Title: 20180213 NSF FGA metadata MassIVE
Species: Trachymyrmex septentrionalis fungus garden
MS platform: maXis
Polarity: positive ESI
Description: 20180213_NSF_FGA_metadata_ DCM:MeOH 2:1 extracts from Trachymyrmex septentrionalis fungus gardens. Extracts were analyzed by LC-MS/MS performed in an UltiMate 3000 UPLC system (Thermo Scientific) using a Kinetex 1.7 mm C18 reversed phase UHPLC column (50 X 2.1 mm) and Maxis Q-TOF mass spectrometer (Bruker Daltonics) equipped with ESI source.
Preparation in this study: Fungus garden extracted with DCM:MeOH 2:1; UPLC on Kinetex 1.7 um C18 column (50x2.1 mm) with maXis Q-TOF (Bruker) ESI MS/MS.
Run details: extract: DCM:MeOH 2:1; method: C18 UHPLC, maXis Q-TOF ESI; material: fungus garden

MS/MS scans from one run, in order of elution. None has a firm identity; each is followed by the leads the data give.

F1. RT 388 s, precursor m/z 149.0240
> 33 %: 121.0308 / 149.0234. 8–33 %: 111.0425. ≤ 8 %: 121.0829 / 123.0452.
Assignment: Composition C8H5O3+; not identified further. This scan alone may not settle the call.

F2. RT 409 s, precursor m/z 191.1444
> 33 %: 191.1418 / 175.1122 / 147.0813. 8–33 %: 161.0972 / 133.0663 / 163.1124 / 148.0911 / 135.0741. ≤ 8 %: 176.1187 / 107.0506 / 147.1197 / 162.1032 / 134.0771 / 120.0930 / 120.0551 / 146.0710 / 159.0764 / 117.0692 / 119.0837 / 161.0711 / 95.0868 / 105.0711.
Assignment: Mass differences fit C2H4 to 163.1124. Tentative composition C13H19O+. This scan alone may not settle the call. Estimated probability 0.77.

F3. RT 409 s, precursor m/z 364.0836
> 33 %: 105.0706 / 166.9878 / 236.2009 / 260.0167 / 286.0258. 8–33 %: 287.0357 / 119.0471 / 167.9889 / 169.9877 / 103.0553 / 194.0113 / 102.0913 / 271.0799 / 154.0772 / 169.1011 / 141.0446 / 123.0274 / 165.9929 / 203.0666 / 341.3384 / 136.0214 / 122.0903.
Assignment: By mass alone: 169.1011 C13H13+, 105.0706 C8H9+. No formula scored well. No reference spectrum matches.

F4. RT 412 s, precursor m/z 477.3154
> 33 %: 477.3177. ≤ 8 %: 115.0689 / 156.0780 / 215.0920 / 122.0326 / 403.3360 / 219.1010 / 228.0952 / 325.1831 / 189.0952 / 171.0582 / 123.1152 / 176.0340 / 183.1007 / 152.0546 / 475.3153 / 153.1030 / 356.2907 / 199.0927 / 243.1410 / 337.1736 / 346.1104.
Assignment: By mass alone: 153.1030 C8H13N2O+. No formula scored well. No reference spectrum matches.

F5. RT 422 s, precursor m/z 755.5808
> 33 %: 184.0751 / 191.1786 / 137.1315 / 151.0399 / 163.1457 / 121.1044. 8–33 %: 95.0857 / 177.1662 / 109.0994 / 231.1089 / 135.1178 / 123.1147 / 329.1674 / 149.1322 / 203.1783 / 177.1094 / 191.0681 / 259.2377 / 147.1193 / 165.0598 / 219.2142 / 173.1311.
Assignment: By mass alone: 149.1322 C11H17+, 135.1178 C10H15+, 95.0857 C7H11+. No formula scored well. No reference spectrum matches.

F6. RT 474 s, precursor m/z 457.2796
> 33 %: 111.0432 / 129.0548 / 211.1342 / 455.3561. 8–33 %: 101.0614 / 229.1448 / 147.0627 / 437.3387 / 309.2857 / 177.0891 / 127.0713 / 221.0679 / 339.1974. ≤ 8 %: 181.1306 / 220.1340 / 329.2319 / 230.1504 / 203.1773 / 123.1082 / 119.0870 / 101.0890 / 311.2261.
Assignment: Tentative composition C24H41O8+. Estimated probability 0.58.

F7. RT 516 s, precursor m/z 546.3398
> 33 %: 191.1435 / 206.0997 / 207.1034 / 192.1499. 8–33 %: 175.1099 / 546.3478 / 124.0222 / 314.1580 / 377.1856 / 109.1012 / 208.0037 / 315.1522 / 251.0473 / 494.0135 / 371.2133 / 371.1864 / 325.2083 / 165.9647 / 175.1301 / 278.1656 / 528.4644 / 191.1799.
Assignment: By mass alone: 109.1012 C8H13+. No formula scored well. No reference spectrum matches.

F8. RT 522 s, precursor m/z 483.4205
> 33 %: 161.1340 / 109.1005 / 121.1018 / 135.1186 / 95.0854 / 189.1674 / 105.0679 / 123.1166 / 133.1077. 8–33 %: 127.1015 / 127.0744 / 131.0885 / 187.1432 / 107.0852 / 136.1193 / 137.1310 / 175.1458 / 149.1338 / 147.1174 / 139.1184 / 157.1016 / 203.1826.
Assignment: By mass alone: 147.1174 C11H15+, 123.1166 C9H15+, 121.1018 C9H13+, 107.0852 C8H11+, 95.0854 C7H11+. No formula scored well. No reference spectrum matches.

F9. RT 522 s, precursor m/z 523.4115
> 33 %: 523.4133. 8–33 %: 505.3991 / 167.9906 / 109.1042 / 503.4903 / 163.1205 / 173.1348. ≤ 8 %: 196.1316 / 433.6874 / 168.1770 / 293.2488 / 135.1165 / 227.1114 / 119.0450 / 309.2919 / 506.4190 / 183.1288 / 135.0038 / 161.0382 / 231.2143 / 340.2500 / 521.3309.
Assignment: Mass differences fit H2O to 505.3991. By mass alone: 135.1165 C10H15+. No formula scored well. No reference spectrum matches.

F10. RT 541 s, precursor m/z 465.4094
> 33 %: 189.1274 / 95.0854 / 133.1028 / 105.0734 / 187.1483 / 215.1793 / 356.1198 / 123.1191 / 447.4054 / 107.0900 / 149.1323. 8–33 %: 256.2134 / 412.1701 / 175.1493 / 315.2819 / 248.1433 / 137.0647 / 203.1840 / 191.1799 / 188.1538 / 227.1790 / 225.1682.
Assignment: By mass alone: 149.1323 C11H17+, 95.0854 C7H11+. No formula scored well. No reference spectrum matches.

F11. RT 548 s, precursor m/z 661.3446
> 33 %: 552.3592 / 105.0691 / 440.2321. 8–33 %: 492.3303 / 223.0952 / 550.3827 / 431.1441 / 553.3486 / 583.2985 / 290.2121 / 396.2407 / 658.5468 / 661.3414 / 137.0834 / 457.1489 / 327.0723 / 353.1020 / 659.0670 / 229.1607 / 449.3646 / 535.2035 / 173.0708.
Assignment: Mass differences fit C6H6 to 583.2985. No formula scored well. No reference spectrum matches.

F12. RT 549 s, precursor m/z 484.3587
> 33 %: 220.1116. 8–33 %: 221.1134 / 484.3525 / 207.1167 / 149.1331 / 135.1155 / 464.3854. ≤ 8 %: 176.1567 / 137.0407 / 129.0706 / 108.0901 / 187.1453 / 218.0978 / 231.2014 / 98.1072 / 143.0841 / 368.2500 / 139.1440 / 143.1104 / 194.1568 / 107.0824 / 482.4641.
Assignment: By mass alone: 149.1331 C11H17+, 129.0706 C10H9+. No formula scored well. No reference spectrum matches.

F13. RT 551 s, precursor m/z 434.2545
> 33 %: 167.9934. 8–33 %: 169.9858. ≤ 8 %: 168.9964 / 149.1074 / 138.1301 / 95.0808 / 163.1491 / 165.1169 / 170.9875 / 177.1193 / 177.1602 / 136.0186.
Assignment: Peaks explained: 167.9934 C7H6NS2+, 163.1491 C12H19+. Tentative composition C25H40NOS2+. Estimated probability 0.57.
Candidates for C25H39NOS2 [M+H]+, with the chance of each: CCCCCCCCCCCCCCCCCC(=O)Sc1nc2ccccc2s1 (in silico) (0.11) | none of these (0.89)

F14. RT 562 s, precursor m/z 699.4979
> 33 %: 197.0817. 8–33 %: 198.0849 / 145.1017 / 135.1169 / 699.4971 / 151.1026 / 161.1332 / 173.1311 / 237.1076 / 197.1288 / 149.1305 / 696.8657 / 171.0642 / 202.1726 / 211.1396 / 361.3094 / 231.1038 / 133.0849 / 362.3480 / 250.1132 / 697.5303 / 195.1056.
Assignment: By mass alone: 161.1332 C12H17+, 145.1017 C11H13+, 135.1169 C10H15+. No formula scored well. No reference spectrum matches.

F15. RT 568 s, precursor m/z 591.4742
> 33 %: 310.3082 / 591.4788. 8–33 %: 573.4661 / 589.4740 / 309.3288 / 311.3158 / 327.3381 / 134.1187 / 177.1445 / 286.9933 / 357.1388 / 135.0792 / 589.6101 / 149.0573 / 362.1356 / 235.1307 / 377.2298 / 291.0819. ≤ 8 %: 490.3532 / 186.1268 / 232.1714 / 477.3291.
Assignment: Mass differences fit H2O to 573.4661. Candidate ion formulas, none certain: C35H63N2O5+ (score 0.65, explains 58%). Top candidate: [M+H]+ of C35H62N2O5. Assuming C35H63N2O5+: peaks explained: 573.4661 C35H61N2O4+, 327.3381 C20H43N2O+, 310.3082 C20H40NO+, 135.0792 C9H11O+. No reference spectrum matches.

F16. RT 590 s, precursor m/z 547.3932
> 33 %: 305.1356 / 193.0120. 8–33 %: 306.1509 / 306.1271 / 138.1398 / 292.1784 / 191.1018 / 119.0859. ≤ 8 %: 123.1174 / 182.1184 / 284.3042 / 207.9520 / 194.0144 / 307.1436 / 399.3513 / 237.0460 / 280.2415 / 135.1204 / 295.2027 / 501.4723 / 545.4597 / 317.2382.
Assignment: Likely formula C33H54O6 ([M+H]+, ion C33H55O6+). This scan alone may not settle the call. Estimated probability 0.85.
Candidates for C33H54O6 [M+H]+, with the chance of each: trioctyl benzene-1,2,4-tricarboxylate, CCCCCCCCOC(=O)c1ccc(C(=O)OCCCCCCCC)c(C(=O)OCCCCCCCC)c1 (0.28) | Tris(2-ethylhexyl)trimellitate, CCCCC(CC)COC(=O)c1ccc(C(=O)OCC(CC)CCCC)c(C(=O)OCC(CC)CCCC)c1 (0.21) | CCCCCC(C)COC(=O)c1ccc(C(=O)OCCC(C)CCCC)c(C(=O)OCCCCC(C)CC)c1 (0.03) | none of these (0.48)

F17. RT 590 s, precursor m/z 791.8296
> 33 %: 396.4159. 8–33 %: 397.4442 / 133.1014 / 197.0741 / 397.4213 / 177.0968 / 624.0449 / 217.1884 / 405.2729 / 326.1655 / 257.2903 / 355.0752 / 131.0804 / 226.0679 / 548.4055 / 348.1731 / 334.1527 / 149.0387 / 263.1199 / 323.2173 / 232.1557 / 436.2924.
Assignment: Tentative composition C52H107N2O2+. Another ion of the same compound would help confirm this. Estimated probability 0.52.

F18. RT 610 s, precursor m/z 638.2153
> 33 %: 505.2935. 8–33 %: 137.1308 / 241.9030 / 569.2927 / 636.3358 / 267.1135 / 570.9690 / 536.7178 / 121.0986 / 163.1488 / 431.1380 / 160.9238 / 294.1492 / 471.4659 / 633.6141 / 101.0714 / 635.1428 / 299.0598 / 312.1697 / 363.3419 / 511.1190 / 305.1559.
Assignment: By mass alone: 163.1488 C12H19+, 101.0714 C4H9N2O+. No formula scored well. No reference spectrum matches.

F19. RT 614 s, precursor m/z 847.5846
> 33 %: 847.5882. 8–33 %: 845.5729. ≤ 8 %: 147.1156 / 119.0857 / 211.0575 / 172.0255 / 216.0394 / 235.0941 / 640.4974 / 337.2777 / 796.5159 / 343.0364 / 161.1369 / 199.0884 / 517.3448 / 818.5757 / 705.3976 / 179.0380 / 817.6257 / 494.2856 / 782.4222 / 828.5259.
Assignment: By mass alone: 119.0857 C9H11+. No formula scored well. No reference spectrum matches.

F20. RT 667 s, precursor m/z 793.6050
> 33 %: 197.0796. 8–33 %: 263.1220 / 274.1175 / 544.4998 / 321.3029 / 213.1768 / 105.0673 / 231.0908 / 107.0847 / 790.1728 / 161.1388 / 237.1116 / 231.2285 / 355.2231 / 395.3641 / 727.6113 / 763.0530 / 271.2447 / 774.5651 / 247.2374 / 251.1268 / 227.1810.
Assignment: By mass alone: 161.1388 C6H17N4O+. No formula scored well. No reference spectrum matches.

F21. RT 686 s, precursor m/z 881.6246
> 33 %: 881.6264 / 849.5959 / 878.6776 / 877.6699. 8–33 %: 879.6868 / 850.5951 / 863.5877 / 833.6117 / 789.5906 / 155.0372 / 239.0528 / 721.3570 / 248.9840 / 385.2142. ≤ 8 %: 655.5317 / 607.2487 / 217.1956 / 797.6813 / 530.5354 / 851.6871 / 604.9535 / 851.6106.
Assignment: Mass differences fit CH2O to 851.6106, CH4O to 849.5959. No formula scored well. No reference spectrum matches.

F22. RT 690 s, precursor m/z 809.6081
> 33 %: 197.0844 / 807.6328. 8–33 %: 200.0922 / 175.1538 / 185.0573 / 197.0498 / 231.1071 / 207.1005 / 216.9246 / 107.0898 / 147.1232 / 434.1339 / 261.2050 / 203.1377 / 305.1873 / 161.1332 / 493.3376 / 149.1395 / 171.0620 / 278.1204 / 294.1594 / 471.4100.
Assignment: By mass alone: 161.1332 C12H17+, 149.1395 C5H17N4O+, 147.1232 C5H15N4O+. No formula scored well. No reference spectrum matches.

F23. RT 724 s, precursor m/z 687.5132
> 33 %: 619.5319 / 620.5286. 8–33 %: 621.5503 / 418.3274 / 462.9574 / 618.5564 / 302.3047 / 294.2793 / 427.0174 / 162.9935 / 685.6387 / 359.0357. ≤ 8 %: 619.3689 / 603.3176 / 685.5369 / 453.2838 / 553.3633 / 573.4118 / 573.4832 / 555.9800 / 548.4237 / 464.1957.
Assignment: Reads as inorganic or metal-containing ion. This scan alone may not settle the call. Estimated probability 0.75.
